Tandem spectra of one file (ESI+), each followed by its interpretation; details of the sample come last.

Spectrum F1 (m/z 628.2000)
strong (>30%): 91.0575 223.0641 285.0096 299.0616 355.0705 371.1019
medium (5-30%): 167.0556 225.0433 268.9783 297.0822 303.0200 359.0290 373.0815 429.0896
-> Likely siloxane background ion. Confidence 0.95. Retention time: 692 s.

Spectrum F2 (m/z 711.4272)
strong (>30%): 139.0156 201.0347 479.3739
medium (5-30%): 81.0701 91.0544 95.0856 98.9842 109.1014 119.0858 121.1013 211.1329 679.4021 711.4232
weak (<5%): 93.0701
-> Precursor loses CH4O to 679.4021. By mass alone: 109.1014 C8H13+, 95.0856 C7H11+, 81.0701 C6H9+. Retention time: 655 s.

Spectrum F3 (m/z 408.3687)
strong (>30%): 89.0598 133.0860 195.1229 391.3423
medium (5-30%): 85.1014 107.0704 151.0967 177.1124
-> [M+NH4]+ of C22H46O5; a weak lead is 2-[2-[2-(2-tetradecoxyethoxy)ethoxy]ethoxy]ethanol, CCCCCCCCCCCCCCOCCOCCOCCOCCO or something close to it. Likely class: Organooxygen compounds. Confidence 0.69. Retention time: 680 s.
Ranked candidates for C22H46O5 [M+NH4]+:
- 69% 2-[2-[2-(2-tetradecoxyethoxy)ethoxy]ethoxy]ethanol, CCCCCCCCCCCCCCOCCOCCOCCOCCO
- 31% not listed

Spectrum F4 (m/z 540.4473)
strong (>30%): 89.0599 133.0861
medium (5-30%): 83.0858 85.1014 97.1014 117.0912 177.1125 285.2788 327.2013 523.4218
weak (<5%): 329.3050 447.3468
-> [M+NH4]+ of C28H58O8; a weak lead is CCCCCCCCCCCCCCOCCOCCOCCOCCOCCOCCOCCO or something close to it. Likely class: Organooxygen compounds. Confidence 0.52. Retention time: 680 s.
Ranked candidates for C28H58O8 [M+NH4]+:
- 52% CCCCCCCCCCCCCCOCCOCCOCCOCCOCCOCCOCCO
- 48% not listed

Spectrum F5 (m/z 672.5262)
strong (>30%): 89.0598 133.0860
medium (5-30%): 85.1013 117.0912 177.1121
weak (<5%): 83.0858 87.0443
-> Fragments: 177.1121 C8H17O4+, 133.0860 C6H13O3+, 117.0912 C6H13O2+, 89.0598 C4H9O2+, 87.0443 C4H7O2+, 85.1013 C6H13+. [M+NH4]+ of C34H70O11; a weak lead is CCCCCCCCCCCCCCOCCOCCOCCOCCOCCOCCOCCOCCOCCOCCO or something close to it. Likely class: Organooxygen compounds. Confidence 0.57. Retention time: 677 s.
Ranked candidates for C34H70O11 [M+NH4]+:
- 57% CCCCCCCCCCCCCCOCCOCCOCCOCCOCCOCCOCCOCCOCCOCCO
- 43% not listed

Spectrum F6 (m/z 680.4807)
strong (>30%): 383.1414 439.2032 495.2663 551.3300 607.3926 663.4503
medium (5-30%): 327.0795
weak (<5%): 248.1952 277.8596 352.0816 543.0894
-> Fragments: 551.3300 C34H48O4P+, 495.2663 C30H40O4P+, 439.2032 C26H32O4P+. [M+NH4]+ of C42H63O4P, probably Tris(2,4-di-tert-butylphenyl)phosphate, CC(C)(C)c1ccc(OP(=O)(Oc2ccc(C(C)(C)C)cc2C(C)(C)C)Oc2ccc(C(C)(C)C)cc2C(C)(C)C)c(C(C)(C)C)c1. Likely class: Organic phosphoric acids and derivatives. Confidence 0.83. Retention time: 689 s.
Ranked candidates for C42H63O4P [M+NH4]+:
- 83% Tris(2,4-di-tert-butylphenyl)phosphate, CC(C)(C)c1ccc(OP(=O)(Oc2ccc(C(C)(C)C)cc2C(C)(C)C)Oc2ccc(C(C)(C)C)cc2C(C)(C)C)c(C(C)(C)C)c1
- 17% not listed

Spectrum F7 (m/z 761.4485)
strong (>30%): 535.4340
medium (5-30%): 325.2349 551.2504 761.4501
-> Peaks explained: 551.2504 C23H44NaO11S+, 535.4340 C31H60NaO5+, 325.2349 C17H34NaO4+. Likely the lipid SQDG 28:0 (C37H70O12S, [M+Na]+). Confidence 0.77. Retention time: 719 s.

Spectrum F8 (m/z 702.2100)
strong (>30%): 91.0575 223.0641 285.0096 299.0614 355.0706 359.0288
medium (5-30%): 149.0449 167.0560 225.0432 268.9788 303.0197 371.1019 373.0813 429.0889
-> Likely siloxane background ion. Confidence 0.95. Retention time: 720 s.

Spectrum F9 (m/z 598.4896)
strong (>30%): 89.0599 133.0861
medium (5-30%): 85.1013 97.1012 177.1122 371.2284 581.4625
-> [M+NH4]+ of C31H64O9; a weak lead is CCCCCCCCCCCCCCCOCCOCCOCCOCCOCCOCCOCCOCCO or something close to it. Likely class: Organooxygen compounds. Confidence 0.68. Retention time: 693 s.
Ranked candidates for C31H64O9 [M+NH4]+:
- 68% CCCCCCCCCCCCCCCOCCOCCOCCOCCOCCOCCOCCOCCO
- 32% not listed

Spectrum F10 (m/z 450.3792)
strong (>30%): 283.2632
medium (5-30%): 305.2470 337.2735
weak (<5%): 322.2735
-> Ion formula C24H52NO6+; adduct and structure open. Much of the strong signal is not assigned to this ion. Retention time: 687 s.

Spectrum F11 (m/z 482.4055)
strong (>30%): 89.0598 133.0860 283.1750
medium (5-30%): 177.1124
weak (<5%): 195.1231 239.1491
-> C25H56NO7+; most likely C25H52O7 as [M+NH4]+. No structure assigned. Likely class: Organooxygen compounds. Confidence 0.89. Retention time: 663 s.
Ranked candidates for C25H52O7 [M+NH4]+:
- 27% CCCCCCCCCCCCCOCCOCCOCCOCCOCCOCCO
- 8% CCCCCCCCCCCC(C)OCCOCCOCCOCCOCCOCCO (in silico)
- 65% not listed

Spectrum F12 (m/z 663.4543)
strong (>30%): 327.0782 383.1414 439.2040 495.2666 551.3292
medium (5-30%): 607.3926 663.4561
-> [M+H]+ of C42H63O4P, probably Tris(2,4-di-tert-butylphenyl)phosphate, CC(C)(C)c1ccc(OP(=O)(Oc2ccc(C(C)(C)C)cc2C(C)(C)C)Oc2ccc(C(C)(C)C)cc2C(C)(C)C)c(C(C)(C)C)c1. Likely class: Organic phosphoric acids and derivatives. Confidence 0.77. Retention time: 685 s.
Ranked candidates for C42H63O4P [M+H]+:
- 77% Tris(2,4-di-tert-butylphenyl)phosphate, CC(C)(C)c1ccc(OP(=O)(Oc2ccc(C(C)(C)C)cc2C(C)(C)C)Oc2ccc(C(C)(C)C)cc2C(C)(C)C)c(C(C)(C)C)c1
- 4% tris(3,5-ditert-butylphenyl) phosphate, CC(C)(C)c1cc(OP(=O)(Oc2cc(C(C)(C)C)cc(C(C)(C)C)c2)Oc2cc(C(C)(C)C)cc(C(C)(C)C)c2)cc(C(C)(C)C)c1
- 19% not listed

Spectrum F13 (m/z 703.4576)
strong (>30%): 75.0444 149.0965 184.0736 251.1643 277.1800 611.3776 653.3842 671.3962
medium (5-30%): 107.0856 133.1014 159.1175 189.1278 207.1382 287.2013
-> Formula candidates: C44H63O7+, score 0.54. Top candidate: [M+H]+ of C44H62O7. By mass alone: 159.1175 C12H15+, 149.0965 C10H13O+, 75.0444 C3H7O2+. Retention time: 665 s.

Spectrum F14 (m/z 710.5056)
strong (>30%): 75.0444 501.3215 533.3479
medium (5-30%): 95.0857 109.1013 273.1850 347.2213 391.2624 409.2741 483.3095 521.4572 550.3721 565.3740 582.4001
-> By mass alone: 109.1013 C8H13+, 95.0857 C7H11+, 75.0444 C3H7O2+. Retention time: 674 s.

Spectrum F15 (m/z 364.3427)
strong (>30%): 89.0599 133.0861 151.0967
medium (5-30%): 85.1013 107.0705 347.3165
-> [M+NH4]+ of C20H42O4; a weak lead is 2-[2-(2-tetradecoxyethoxy)ethoxy]ethanol, CCCCCCCCCCCCCCOCCOCCOCCO or something close to it. Likely class: Organooxygen compounds. Confidence 0.61. Retention time: 682 s.
Ranked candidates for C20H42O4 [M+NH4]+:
- 61% 2-[2-(2-tetradecoxyethoxy)ethoxy]ethanol, CCCCCCCCCCCCCCOCCOCCOCCO
- 39% not listed

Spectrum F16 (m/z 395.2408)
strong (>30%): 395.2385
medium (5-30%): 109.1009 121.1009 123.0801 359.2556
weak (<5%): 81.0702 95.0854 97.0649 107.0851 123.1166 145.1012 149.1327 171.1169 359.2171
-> By mass alone: 123.0801 C8H11O+, 121.1009 C9H13+, 109.1009 C8H13+. Retention time: 648 s.

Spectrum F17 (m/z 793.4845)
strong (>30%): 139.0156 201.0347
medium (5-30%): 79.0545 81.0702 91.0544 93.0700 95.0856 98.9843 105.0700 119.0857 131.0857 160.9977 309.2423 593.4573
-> By mass alone: 95.0856 C7H11+, 91.0544 C7H7+, 81.0702 C6H9+. Retention time: 653 s.

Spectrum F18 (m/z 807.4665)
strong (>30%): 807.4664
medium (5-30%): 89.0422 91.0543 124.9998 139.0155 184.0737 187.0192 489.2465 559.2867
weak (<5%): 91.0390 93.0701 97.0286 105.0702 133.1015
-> By mass alone: 97.0286 C5H5O2+, 93.0701 C7H9+, 91.0543 C7H7+. Often a marker: 91.0543 (benzyl or tropylium); isomers are possible. Retention time: 656 s.

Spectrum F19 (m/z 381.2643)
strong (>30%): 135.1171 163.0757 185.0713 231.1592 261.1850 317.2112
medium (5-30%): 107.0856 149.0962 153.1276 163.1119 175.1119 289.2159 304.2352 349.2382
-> Fragments: 317.2112 C20H29O3+, 231.1592 C12H23O4+, 163.0757 C10H11O2+. C22H37O5+; most likely C22H36O5 as [M+H]+. No structure assigned. Confidence 0.86. Retention time: 661 s.

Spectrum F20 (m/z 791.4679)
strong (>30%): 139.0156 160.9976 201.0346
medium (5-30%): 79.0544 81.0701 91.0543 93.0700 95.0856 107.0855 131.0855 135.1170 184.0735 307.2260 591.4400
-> By mass alone: 93.0700 C7H9+, 91.0543 C7H7+, 79.0544 C6H7+. Often a marker: 91.0543 (benzyl or tropylium); isomers are possible. Retention time: 647 s.

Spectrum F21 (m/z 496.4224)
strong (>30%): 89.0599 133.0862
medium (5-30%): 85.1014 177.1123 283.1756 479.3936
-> C26H58NO7+; most likely C26H54O7 as [M+NH4]+. No structure assigned. This scan alone may not settle the call. Confidence 0.84. Retention time: 681 s.
Ranked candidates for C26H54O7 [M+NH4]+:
- 28% 3,6,9,12,15,18-Hexaoxadotriacontan-1-ol, CCCCCCCCCCCCCCOCCOCCOCCOCCOCCOCCO
- 5% CCCCCCCCCCCCC(C)OCCOCCOCCOCCOCCOCCO (in silico)
- 67% not listed

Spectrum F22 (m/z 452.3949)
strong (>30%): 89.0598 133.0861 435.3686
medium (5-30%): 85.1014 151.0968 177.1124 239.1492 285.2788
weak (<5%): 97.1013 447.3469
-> [M+NH4]+ of C24H50O6; probably CCCCCCCCCCCCCCOCCOCCOCCOCCOCCO or a near isomer. Likely class: Organooxygen compounds. Confidence 0.73. Retention time: 680 s.
Ranked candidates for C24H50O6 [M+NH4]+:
- 73% CCCCCCCCCCCCCCOCCOCCOCCOCCOCCO
- 27% not listed

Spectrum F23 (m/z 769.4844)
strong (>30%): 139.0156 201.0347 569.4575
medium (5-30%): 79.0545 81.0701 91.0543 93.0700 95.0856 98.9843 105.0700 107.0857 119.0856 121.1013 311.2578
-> By mass alone: 95.0856 C7H11+, 91.0543 C7H7+, 81.0701 C6H9+. Retention time: 649 s.

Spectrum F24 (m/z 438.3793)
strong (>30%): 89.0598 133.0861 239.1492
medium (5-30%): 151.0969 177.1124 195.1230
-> Fragments: 239.1492 C10H23O6+, 195.1230 C8H19O5+, 151.0969 C6H15O4+. C23H52NO6+; most likely C23H48O6 as [M+NH4]+. No structure assigned. Likely class: Organooxygen compounds. Confidence 0.89. Retention time: 664 s.
Ranked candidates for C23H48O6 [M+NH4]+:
- 20% 2-[2-[2-[2-(2-tridecoxyethoxy)ethoxy]ethoxy]ethoxy]ethanol, CCCCCCCCCCCCCOCCOCCOCCOCCOCCO
- 11% CCCCCCCCCCCC(C)OCCOCCOCCOCCOCCO (in silico)
- 69% not listed

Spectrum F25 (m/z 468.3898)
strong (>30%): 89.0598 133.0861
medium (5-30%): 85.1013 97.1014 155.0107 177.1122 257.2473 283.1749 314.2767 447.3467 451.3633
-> Fragment formulas: 451.3633 C24H51O7+, 283.1749 C12H27O7+, 85.1013 C6H13+. C24H54NO7+; most likely C24H50O7 as [M+NH4]+. No structure assigned. Likely class: Organooxygen compounds. Confidence 0.81. Retention time: 654 s.
Ranked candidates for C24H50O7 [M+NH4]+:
- 38% Hexaethylene glycol monododecyl ether, CCCCCCCCCCCCOCCOCCOCCOCCOCCOCCO
- 5% CCCCCCCCCCC(C)OCCOCCOCCOCCOCCOCCO (in silico)
- 57% not listed

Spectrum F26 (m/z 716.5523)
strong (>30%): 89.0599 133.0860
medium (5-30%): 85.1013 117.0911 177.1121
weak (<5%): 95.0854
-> [M+NH4]+ of C36H74O12; a weak lead is CCCCCCCCCCCCCCOCCOCCOCCOCCOCCOCCOCCOCCOCCOCCOCCO or something close to it. Likely class: Organooxygen compounds. Confidence 0.68. Retention time: 676 s.
Ranked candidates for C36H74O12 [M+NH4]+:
- 68% CCCCCCCCCCCCCCOCCOCCOCCOCCOCCOCCOCCOCCOCCOCCOCCO
- 32% not listed

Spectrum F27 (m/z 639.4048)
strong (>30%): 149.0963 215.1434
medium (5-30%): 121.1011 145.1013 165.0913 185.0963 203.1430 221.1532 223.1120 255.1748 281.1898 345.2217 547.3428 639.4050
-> Peaks explained: 215.1434 C15H19O+, 149.0963 C10H13O+. Ion formula probably C42H55O5+. Confidence 0.58. Retention time: 705 s.

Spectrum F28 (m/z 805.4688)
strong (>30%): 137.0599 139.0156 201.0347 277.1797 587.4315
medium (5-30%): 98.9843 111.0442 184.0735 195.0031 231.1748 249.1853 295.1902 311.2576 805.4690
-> By mass alone: 137.0599 C8H9O2+, 111.0442 C6H7O2+. Retention time: 649 s.

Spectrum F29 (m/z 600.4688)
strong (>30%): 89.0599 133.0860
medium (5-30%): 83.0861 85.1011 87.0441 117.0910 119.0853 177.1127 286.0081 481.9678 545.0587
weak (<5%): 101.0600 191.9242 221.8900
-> Peaks explained: 177.1127 C8H17O4+, 133.0860 C6H13O3+, 117.0910 C6H13O2+, 89.0599 C4H9O2+, 87.0441 C4H7O2+, 85.1011 C6H13+. [M+NH4]+ of C30H62O10; probably Polidocanol, CCCCCCCCCCCCOCCOCCOCCOCCOCCOCCOCCOCCOCCO or a near isomer. Confidence 0.89. Retention time: 652 s.
Ranked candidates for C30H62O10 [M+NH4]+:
- 27% Polidocanol, CCCCCCCCCCCCOCCOCCOCCOCCOCCOCCOCCOCCOCCO
- 73% not listed

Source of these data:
Sample origin: Pseudo-nitzschia galaxiae
Instrument: Q-Exactive
Preparation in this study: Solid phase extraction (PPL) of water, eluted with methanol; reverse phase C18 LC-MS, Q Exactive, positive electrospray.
Material: culture dissolved organic matter
Extract: unfiltered
Data set: Pseudonitzschia Metabolomes
